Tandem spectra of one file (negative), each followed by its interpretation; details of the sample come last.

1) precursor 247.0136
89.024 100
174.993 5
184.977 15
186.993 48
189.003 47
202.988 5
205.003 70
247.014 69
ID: Tentative formulas, best first: C5H13O7P2- (64% of fragment height). If right, neutral C5H14O7P2, [M-H]-. Under C5H13O7P2-: fragments: 205.003 C3H11O6P2-, 202.988 C3H9O6P2-, 186.993 C3H9O5P2-, 184.977 C3H7O5P2-, 174.993 C2H9O5P2-, 89.024 C3H5O3-. Mass differences fit C2H2O to 205.003, C2H4O2 to 186.993.

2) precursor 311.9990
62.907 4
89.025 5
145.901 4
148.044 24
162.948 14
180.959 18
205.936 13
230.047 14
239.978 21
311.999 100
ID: Reads as inorganic or metal-containing ion. Confidence 0.65.

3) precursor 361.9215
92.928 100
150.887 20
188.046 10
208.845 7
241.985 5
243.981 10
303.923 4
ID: Reads as inorganic or metal-containing ion. Confidence 0.65.

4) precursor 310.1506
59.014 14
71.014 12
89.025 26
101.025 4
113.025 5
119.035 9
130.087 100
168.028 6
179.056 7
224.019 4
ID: Tentative composition C12H24NO8-. Confidence 0.83.
Peaks:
- 179.056 C6H11O6-
- 130.087 C6H12NO2-
- 119.035 C4H7O4-
- 113.025 C5H5O3-
- 101.025 C4H5O3-
- 89.025 C3H5O3-
- 71.014 C3H3O2-
- 59.014 C2H3O2-

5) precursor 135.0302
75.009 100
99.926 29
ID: Composition C4H7O5-; not identified further. Confidence 1.00.
Peaks:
- 75.009 C2H3O3- loss of C2H4O2

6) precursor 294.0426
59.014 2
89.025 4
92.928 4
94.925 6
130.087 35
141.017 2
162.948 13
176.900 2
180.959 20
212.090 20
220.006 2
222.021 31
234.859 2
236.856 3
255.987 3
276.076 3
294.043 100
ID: Unassigned.

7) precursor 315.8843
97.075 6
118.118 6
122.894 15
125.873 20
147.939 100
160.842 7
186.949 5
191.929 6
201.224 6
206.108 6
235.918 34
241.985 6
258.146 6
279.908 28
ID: Reads as inorganic or metal-containing ion. Confidence 0.65.

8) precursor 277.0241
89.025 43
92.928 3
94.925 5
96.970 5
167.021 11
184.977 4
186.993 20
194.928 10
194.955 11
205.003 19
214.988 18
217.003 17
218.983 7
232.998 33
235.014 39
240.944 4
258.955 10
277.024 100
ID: Mass differences fit C2H2O to 235.014, C2H4O2 to 217.003.

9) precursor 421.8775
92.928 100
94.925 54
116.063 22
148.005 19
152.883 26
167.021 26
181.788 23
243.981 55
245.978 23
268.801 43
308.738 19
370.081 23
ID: Reads as inorganic or metal-containing ion. Confidence 0.65.

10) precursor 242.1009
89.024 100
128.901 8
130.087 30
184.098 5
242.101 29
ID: No annotation.

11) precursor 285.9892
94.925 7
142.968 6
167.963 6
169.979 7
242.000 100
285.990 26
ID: Probably not a sample metabolite as such: iron adduct ion, FeC8H10N2O6-. Confidence 0.56.

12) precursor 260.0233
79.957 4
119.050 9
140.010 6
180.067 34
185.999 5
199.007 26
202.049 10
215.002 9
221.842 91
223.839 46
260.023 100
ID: Tentative composition C9H10NO6S-.

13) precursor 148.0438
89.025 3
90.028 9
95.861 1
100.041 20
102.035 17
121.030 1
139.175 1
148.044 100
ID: Composition C5H10NO2S-; not identified further.

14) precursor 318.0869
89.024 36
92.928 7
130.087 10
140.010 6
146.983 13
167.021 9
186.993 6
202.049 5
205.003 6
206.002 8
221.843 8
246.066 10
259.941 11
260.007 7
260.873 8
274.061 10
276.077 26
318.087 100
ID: Mass differences fit C2H2O to 276.077.

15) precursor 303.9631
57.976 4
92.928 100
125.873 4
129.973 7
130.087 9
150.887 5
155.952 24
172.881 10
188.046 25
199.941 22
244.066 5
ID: Reads as inorganic or metal-containing ion. Confidence 0.65.

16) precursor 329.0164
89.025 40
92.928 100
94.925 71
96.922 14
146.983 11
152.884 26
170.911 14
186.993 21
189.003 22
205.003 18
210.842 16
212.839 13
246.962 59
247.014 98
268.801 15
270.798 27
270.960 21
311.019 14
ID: Reads as inorganic or metal-containing ion. Confidence 0.65.

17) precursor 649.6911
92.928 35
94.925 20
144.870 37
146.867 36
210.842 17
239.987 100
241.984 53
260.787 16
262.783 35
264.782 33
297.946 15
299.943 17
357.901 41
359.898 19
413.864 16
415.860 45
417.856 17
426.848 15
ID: Reads as inorganic or metal-containing ion. Confidence 0.65.

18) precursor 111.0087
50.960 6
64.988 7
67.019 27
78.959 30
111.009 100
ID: Likely formula C5H4O3 ([M-H]-, ion C5H3O3-).

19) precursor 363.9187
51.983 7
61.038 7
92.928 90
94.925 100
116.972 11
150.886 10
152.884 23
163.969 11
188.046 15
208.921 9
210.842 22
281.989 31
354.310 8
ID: Reads as inorganic or metal-containing ion. Confidence 0.65.

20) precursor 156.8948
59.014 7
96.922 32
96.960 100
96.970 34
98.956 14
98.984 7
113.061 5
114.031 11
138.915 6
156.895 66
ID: Reads as inorganic or metal-containing ion. Confidence 0.65.

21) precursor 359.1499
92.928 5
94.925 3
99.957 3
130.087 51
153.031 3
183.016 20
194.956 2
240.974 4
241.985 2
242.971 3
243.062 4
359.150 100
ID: Unknown.

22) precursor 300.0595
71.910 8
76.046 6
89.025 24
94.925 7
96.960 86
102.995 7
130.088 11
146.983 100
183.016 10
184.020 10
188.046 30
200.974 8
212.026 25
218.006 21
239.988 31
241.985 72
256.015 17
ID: No annotation.

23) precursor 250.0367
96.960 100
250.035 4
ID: Reads as inorganic or metal-containing ion. Confidence 0.65.

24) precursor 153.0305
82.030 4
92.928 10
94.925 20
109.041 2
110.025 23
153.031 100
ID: Likely formula C6H6N2O3 ([M-H]-, ion C6H5N2O3-).

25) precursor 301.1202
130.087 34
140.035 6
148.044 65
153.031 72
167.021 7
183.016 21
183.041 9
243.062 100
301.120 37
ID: Not annotated.
